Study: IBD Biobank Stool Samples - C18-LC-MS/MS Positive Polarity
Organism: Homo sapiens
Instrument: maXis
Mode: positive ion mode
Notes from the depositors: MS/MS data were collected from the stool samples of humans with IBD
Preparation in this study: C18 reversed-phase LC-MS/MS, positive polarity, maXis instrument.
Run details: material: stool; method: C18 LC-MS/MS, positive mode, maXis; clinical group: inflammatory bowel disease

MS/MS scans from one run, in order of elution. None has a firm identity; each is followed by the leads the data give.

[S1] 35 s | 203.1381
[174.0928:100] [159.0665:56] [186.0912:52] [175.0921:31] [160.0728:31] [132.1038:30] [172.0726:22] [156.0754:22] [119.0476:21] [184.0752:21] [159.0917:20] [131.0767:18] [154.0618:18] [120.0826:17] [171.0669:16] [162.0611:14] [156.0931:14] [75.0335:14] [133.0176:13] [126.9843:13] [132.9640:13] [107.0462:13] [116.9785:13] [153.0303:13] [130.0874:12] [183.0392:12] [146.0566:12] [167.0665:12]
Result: Ion formula probably C9H19N2O3+. This scan alone may not settle the call. Some main peaks are unassigned, so the spectrum may be mixed.

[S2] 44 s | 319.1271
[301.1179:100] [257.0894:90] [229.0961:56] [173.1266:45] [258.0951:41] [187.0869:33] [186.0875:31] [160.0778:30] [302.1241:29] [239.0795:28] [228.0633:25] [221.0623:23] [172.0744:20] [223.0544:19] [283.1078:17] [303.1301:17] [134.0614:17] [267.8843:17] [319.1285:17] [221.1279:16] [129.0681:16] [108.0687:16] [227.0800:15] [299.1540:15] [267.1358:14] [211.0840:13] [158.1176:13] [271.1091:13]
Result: Precursor loses H2O to 301.1179, 2 H2O to 283.1078, C3H9NO2 to 228.0633, C5H8O4 to 187.0869.

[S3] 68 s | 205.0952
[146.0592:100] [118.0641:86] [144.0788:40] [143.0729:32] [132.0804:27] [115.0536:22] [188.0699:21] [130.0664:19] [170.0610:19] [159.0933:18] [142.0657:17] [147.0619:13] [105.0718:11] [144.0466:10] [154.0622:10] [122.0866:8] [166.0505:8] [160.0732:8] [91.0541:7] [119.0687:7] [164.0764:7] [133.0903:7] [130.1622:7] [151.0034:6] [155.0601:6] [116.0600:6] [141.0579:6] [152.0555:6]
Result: [M+H]+ of C11H12N2O2; best candidate, uncertain: Tryptophan, NC(Cc1c[nH]c2ccccc12)C(=O)O. Likely class: Indoles and derivatives. (p = 0.69).
Peak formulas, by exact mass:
91.0541 C7H7+ (C4H6N2O2 lost)
115.0536 C9H7+ (C2H6N2O2 lost)
118.0641 C8H8N+ (C3H5NO2 lost)
132.0804 C9H10N+ (C2H3NO2 lost)
142.0657 C10H8N+ (CH5NO2 lost)
143.0729 C10H9N+•
146.0592 C9H8NO+ (C2H5NO lost)
155.0601 C10H7N2+ (CH6O2 lost)
170.0610 C11H8NO+ (H2O + NH3 lost)
188.0699 C11H10NO2+ (NH3 lost)
Structure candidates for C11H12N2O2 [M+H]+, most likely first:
Tryptophan, NC(Cc1c[nH]c2ccccc12)C(=O)O: 69%
none of these: 31%
